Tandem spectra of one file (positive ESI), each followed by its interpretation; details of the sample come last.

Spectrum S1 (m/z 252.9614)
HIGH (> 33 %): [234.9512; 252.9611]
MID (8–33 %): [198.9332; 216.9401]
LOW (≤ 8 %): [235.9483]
Likely inorganic or metal-containing ion. Elutes at 0.8 min.

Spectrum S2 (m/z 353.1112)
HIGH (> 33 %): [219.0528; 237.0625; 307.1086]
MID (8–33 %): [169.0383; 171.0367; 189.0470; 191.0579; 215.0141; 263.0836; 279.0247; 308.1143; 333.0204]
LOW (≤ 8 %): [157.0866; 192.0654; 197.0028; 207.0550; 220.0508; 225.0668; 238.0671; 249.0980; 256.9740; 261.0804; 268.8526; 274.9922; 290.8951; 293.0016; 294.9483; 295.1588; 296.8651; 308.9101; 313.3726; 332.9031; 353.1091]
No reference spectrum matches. Formula: undetermined. Mass differences fit CH2O2 to 307.1086, C6H10O5 to 191.0579. Elutes at 0.8 min.

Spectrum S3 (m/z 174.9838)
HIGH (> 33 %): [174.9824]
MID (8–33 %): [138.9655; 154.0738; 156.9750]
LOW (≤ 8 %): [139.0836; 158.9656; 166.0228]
Likely inorganic or metal-containing ion. This scan alone may not settle the call. Elutes at 0.8 min.

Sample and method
Species: Homo sapiens
Acquired on: maXis
Method: C18 reverse phase, ESI positive, maXis
Material: facial skin swab
Extract: ethanol-water 1:1
Clinical group: healthy
Study: Shiseido skin samples
